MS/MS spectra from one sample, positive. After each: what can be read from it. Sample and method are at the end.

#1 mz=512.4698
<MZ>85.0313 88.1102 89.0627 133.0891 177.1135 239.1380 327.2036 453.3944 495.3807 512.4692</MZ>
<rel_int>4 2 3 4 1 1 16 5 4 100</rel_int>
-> Tentative composition C31H62NO4+. It comes off at 334 s.

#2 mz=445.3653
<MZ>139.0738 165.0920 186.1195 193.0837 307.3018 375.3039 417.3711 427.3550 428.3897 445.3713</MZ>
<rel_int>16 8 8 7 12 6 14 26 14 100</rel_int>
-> Tentative composition C29H49O3+. This scan alone may not settle the call. It comes off at 465 s.

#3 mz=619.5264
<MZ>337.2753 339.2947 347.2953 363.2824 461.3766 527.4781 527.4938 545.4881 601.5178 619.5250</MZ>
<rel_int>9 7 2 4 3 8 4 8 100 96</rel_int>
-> Losses from the precursor: H2O to 601.5178. Tentative formulas, best first: C34H71N2O7+ 0.77. Top candidate: [M+H]+ of C34H70N2O7. If C34H71N2O7+: fragments: 601.5178 C34H69N2O6+, 545.4881 C31H65N2O5+, 527.4781 C31H63N2O4+, 337.2753 C21H37O3+. It comes off at 463 s.

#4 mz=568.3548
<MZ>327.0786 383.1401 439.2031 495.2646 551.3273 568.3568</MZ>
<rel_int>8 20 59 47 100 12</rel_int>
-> Ion C34H51NO4P+, likely [M+NH4]+ of C34H47O4P; structure open. Confidence 0.90. It comes off at 337 s.
Assigned peaks: 327.0786: C18H16O4P+; 383.1401: C22H24O4P+; 439.2031: C26H32O4P+; 495.2646: C30H40O4P+ loss of C4H11N; 551.3273: C34H48O4P+ loss of NH3; 568.3568: C34H51NO4P+ precursor
Ranked candidates for C34H47O4P [M+NH4]+: bis(2,4-ditert-butylphenyl) phenyl phosphate, CC(C)(C)c1ccc(OP(=O)(Oc2ccccc2)Oc2ccc(C(C)(C)C)cc2C(C)(C)C)c(C(C)(C)C)c1 (0.22); CC(C)(C)c1ccc(OP(=O)(Oc2ccc(C(C)(C)C)cc2)Oc2ccc(C(C)(C)C)cc2C(C)(C)C)cc1 (in silico) (0.12); something else (0.66)

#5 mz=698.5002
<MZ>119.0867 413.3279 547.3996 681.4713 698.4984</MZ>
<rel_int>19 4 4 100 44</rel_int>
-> Tentative composition C42H68NO7+. Confidence 0.58. It comes off at 367 s.
Assigned peaks: 119.0867: C9H11+; 681.4713: C42H65O7+ loss of NH3; 698.4984: C42H68NO7+ precursor
Ranked candidates for C42H64O7 [M+NH4]+: CCCCCCCCCCCCCCCCCC(=O)OCC(O)C1OC(c2ccc(C)c(C)c2)OC2COC(c3ccc(C)c(C)c3)OC21 (0.14); something else (0.86)

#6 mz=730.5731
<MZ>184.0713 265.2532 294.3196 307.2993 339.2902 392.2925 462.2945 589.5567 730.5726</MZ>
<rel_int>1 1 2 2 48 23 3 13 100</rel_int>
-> A weak lead: PE O-36:2, C41H80NO7P, [M+H]+. Confidence 0.55. It comes off at 468 s.
Assigned peaks: 307.2993: C21H39O+; 339.2902: C21H39O3+; 392.2925: C20H43NO4P+; 589.5567: C39H73O3+; 730.5726: C41H81NO7P+ precursor

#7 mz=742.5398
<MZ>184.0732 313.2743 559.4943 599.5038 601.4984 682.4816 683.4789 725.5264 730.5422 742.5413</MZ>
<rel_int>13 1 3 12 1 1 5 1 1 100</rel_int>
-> Tentative composition C41H77NO8P+. Likely class: Glycerophospholipids. This scan alone may not settle the call. Confidence 0.83. It comes off at 345 s.
Assigned peaks: 184.0732: C5H15NO4P+; 313.2743: C19H37O3+; 599.5038: C39H67O4+; 601.4984: C35H70O5P+; 682.4816: C38H69NO7P+ loss of C3H8O; 742.5413: C41H77NO8P+ precursor

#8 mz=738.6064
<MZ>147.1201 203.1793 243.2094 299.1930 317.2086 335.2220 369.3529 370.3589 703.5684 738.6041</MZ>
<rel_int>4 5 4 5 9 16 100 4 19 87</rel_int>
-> [M+NH4]+ of C47H76O5; a weak lead is CCCCCC(O)C=CC1C(O)CC(=O)C1CC=CCCCC(=O)OC1CCC2(C)C(=CCC3C2CCC2(C)C(C(C)CCCC(C)C)CCC32)C1 or something close to it. Likely class: Steroids and steroid derivatives. Confidence 0.51. It comes off at 465 s.
Assigned peaks: 203.1793: C15H23+; 335.2220: C20H31O4+; 369.3529: C27H45+; 703.5684: C47H75O4+ loss of H2O + NH3; 738.6041: C47H80NO5+ precursor
Ranked candidates for C47H76O5 [M+NH4]+: CCCCCC(O)C=CC1C(O)CC(=O)C1CC=CCCCC(=O)OC1CCC2(C)C(=CCC3C2CCC2(C)C(C(C)CCCC(C)C)CCC32)C1 (0.30); something else (0.70)

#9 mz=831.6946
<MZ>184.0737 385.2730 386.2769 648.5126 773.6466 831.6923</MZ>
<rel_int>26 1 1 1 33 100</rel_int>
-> A weak lead: SM 42:1;O3, C47H95N2O7P, [M+H]+. This scan alone may not settle the call. Confidence 0.69. It comes off at 464 s.
Assigned peaks: 184.0737: C5H15NO4P+; 773.6466: C45H90O7P+ loss of C2H6N2; 831.6923: C47H96N2O7P+ precursor

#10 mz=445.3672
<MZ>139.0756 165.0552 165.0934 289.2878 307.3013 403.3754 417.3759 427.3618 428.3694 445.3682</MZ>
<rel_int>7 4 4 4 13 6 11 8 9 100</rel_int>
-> Ion formula C29H49O3+; adduct and structure open. This scan alone may not settle the call. It comes off at 347 s.

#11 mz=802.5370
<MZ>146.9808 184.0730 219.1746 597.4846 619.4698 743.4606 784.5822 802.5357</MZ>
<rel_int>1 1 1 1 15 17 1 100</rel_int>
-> Likely the lipid PC 36:5 (C44H78NO8P, [M+Na]+). Confidence 0.86. It comes off at 355 s.
Assigned peaks: 219.1746: C15H23O+; 743.4606: C41H69NaO8P+ loss of C3H9N; 802.5357: C44H78NNaO8P+ precursor

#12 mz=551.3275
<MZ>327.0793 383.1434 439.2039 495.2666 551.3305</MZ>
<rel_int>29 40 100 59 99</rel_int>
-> Tentatively bis(2,4-ditert-butylphenyl) phenyl phosphate, CC(C)(C)c1ccc(OP(=O)(Oc2ccccc2)Oc2ccc(C(C)(C)C)cc2C(C)(C)C)c(C(C)(C)C)c1 (C34H47O4P, [M+H]+). Confidence 0.55. It comes off at 336 s.
Assigned peaks: 327.0793: C18H16O4P+; 383.1434: C22H24O4P+; 439.2039: C26H32O4P+; 495.2666: C30H40O4P+ loss of C4H8; 551.3305: C34H48O4P+ precursor
Ranked candidates for C34H47O4P [M+H]+: bis(2,4-ditert-butylphenyl) phenyl phosphate, CC(C)(C)c1ccc(OP(=O)(Oc2ccccc2)Oc2ccc(C(C)(C)C)cc2C(C)(C)C)c(C(C)(C)C)c1 (0.55); something else (0.45)

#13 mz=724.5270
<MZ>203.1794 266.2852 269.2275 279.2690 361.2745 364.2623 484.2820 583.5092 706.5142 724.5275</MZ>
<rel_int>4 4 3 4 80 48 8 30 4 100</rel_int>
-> A weak lead: PE O-36:5, C41H74NO7P, [M+H]+. Confidence 0.59. It comes off at 402 s.
Assigned peaks: 203.1794: C15H23+; 266.2852: C18H36N+; 269.2275: C20H29+; 279.2690: C19H35O+; 361.2745: C23H37O3+; 364.2623: C18H39NO4P+; 484.2820: C25H43NO6P+; 583.5092: C39H67O3+; 724.5275: C41H75NO7P+ precursor

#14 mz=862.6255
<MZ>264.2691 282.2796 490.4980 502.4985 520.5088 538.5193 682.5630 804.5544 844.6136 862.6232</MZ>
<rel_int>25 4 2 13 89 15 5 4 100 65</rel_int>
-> A weak lead: Hex2Cer 34:1;O2, C46H87NO13, [M+H]+. Confidence 0.67. It comes off at 351 s.
Assigned peaks: 264.2691: C18H34N+; 502.4985: C34H64NO+; 520.5088: C34H66NO2+; 538.5193: C34H68NO3+; 682.5630: C40H76NO7+; 844.6136: C46H86NO12+ loss of H2O; 862.6232: C46H88NO13+ precursor

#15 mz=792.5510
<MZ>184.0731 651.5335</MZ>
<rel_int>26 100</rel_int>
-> Ion formula C45H79NO8P+; adduct and structure open. It comes off at 416 s.

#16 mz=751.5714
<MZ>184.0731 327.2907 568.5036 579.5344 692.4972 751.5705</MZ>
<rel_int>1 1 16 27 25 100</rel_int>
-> Tentative composition C41H81N2NaO6P+. Likely class: Sphingolipids. Confidence 0.80. It comes off at 373 s.
Assigned peaks: 692.4972: C38H72NNaO6P+ loss of C3H9N; 751.5705: C41H81N2NaO6P+ precursor

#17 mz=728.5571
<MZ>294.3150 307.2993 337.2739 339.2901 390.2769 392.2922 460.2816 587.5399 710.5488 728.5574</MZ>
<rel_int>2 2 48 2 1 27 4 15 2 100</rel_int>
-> A weak lead: PE O-36:3, C41H78NO7P, [M+H]+. Confidence 0.52. It comes off at 445 s.
Assigned peaks: 307.2993: C21H39O+; 337.2739: C21H37O3+; 339.2901: C21H39O3+; 392.2922: C20H43NO4P+; 460.2816: C23H43NO6P+; 587.5399: C39H71O3+; 728.5574: C41H79NO7P+ precursor

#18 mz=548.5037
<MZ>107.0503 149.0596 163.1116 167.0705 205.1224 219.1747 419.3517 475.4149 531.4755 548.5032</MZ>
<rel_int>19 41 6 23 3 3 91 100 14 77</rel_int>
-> Likely Irganox 1076, CCCCCCCCCCCCCCCCCCOC(=O)CCc1cc(C(C)(C)C)c(O)c(C(C)(C)C)c1 or a close isomer (C35H62O3, [M+NH4]+). Likely class: Fatty Acyls. Confidence 0.87. It comes off at 488 s.
Assigned peaks: 107.0503: C7H7O+; 149.0596: C9H9O2+; 163.1116: C11H15O+; 167.0705: C9H11O3+; 419.3517: C27H47O3+; 475.4149: C31H55O3+ loss of C4H11N; 531.4755: C35H63O3+ loss of NH3; 548.5032: C35H66NO3+ precursor
Ranked candidates for C35H62O3 [M+NH4]+: Irganox 1076, CCCCCCCCCCCCCCCCCCOC(=O)CCc1cc(C(C)(C)C)c(O)c(C(C)(C)C)c1 (0.39); octadecyl 3-(2,3-ditert-butyl-4-hydroxyphenyl)propanoate, CCCCCCCCCCCCCCCCCCOC(=O)CCc1ccc(O)c(C(C)(C)C)c1C(C)(C)C (0.03); something else (0.58)

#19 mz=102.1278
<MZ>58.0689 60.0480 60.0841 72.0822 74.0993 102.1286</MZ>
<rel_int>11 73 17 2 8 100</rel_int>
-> Tentative composition C6H16N+. It comes off at 460 s.

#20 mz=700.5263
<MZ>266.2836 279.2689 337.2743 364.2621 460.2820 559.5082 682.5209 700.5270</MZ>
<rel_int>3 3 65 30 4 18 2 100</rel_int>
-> A weak lead: PE O-34:3, C39H74NO7P, [M+H]+. Confidence 0.58. It comes off at 407 s.
Assigned peaks: 279.2689: C19H35O+; 337.2743: C21H37O3+; 364.2621: C18H39NO4P+; 460.2820: C23H43NO6P+; 559.5082: C37H67O3+; 700.5270: C39H75NO7P+ precursor

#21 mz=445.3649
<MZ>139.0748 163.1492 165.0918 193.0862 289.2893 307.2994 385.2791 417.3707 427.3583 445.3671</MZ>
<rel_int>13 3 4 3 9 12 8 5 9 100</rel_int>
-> Tentative composition C29H49O3+. This scan alone may not settle the call. Confidence 0.55. It comes off at 405 s.
Assigned peaks: 139.0748: C8H11O2+; 163.1492: C12H19+; 165.0918: C10H13O2+; 193.0862: C11H13O3+; 289.2893: C21H37+; 307.2994: C21H39O+; 427.3583: C29H47O2+ loss of H2O; 445.3671: C29H49O3+ precursor

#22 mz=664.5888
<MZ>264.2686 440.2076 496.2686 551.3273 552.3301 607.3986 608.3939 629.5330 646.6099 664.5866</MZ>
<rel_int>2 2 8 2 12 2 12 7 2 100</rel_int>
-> Ion formula C41H78NO5+; adduct and structure open. This scan alone may not settle the call. It comes off at 461 s.

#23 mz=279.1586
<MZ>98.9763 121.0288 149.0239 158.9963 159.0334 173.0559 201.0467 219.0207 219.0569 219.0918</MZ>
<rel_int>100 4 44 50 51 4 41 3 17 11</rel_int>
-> Tentative composition C16H23O4+. Possibly formed in the source. Some main peaks are unassigned, so the spectrum may be mixed. It comes off at 354 s.

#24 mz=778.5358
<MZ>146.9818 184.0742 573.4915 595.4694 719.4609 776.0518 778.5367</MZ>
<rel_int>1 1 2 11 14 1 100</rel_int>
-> Tentative composition C42H78NNaO8P+. Confidence 0.51. It comes off at 355 s.
Assigned peaks: 146.9818: C2H5NaO4P+; 573.4915: C37H65O4+; 719.4609: C39H69NaO8P+ loss of C3H9N; 778.5367: C42H78NNaO8P+ precursor

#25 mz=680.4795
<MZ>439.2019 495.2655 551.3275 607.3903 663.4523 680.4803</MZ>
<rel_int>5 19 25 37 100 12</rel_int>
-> Tentatively Tris(2,4-di-tert-butylphenyl)phosphate, CC(C)(C)c1ccc(OP(=O)(Oc2ccc(C(C)(C)C)cc2C(C)(C)C)Oc2ccc(C(C)(C)C)cc2C(C)(C)C)c(C(C)(C)C)c1 (C42H63O4P, [M+NH4]+). Likely class: Organic phosphoric acids and derivatives. Confidence 0.62. It comes off at 453 s.
Assigned peaks: 439.2019: C26H32O4P+; 495.2655: C30H40O4P+; 551.3275: C34H48O4P+; 607.3903: C38H56O4P+ loss of C4H11N; 663.4523: C42H64O4P+ loss of NH3; 680.4803: C42H67NO4P+ precursor
Ranked candidates for C42H63O4P [M+NH4]+: Tris(2,4-di-tert-butylphenyl)phosphate, CC(C)(C)c1ccc(OP(=O)(Oc2ccc(C(C)(C)C)cc2C(C)(C)C)Oc2ccc(C(C)(C)C)cc2C(C)(C)C)c(C(C)(C)C)c1 (0.62); tris(3,5-ditert-butylphenyl) phosphate, CC(C)(C)c1cc(OP(=O)(Oc2cc(C(C)(C)C)cc(C(C)(C)C)c2)Oc2cc(C(C)(C)C)cc(C(C)(C)C)c2)cc(C(C)(C)C)c1 (0.04); something else (0.34)

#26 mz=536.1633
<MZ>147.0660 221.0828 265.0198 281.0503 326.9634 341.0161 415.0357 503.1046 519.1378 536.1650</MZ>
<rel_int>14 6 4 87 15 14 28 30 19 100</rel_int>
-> Reads as siloxane background ion. Confidence 0.95. It comes off at 410 s.

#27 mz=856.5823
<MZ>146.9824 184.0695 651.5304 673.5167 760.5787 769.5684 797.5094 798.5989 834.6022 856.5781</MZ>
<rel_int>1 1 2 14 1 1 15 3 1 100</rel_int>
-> Losses from the precursor: C3H9N to 797.5094. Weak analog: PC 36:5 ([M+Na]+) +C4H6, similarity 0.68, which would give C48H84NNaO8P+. It comes off at 417 s.

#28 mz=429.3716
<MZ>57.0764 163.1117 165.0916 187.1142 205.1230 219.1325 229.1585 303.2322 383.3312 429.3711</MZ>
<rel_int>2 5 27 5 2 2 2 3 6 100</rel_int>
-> Tentative composition C29H49O2+. Confidence 0.60. It comes off at 476 s.
Assigned peaks: 163.1117: C11H15O+; 165.0916: C10H13O2+; 205.1230: C13H17O2+; 229.1585: C16H21O+; 303.2322: C20H31O2+; 383.3312: C27H43O+ loss of C2H6O; 429.3711: C29H49O2+ precursor
Ranked candidates for C29H48O2 [M+H]+: Cc1c(C)c2c(c(C)c1O)CCC(C)(C=CCC(C)CCCC(C)CCCC(C)C)O2 (0.26); C=C(C)C(CCC(C)CCCC(C)C)CCC1(C)CCc2c(C)c(O)c(C)c(C)c2O1 (0.03); Cc1c(C)c2c(c(C)c1O)CCC(C)(CCCC(C)CCCC(C)CCC1CC1C)O2 (0.03); something else (0.68)

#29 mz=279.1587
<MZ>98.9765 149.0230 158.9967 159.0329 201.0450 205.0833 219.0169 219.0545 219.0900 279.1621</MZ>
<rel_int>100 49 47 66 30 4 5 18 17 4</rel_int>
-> Reads as calcium adduct ion (CaC10H27N2O4+). Confidence 0.73. It comes off at 485 s.

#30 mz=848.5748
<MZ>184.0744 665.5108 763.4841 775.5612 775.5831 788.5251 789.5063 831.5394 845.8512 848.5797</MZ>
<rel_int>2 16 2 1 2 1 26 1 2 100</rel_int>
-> Likely the lipid PC 38:4;O (C46H84NO9P, [M+Na]+). Confidence 0.86. It comes off at 336 s.
Assigned peaks: 788.5251: C43H76NNaO8P+ loss of C3H8O; 789.5063: C43H75NaO9P+ loss of C3H9N; 848.5797: C46H84NNaO9P+ precursor

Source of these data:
Study design: Mice fed a 5% ethanol diet for 10 days were injected with adenovirus expressing shRNA against Bmal1 or a control shRNA (Lacz) to test how Bmal1 knockdown affects liver metabolism. Liver tissue from each group was pooled. Pooled plasma, lipid standards and pooled experiment samples served as QC and standards.
This injection: method: positive mode; run type: pooled QC
Data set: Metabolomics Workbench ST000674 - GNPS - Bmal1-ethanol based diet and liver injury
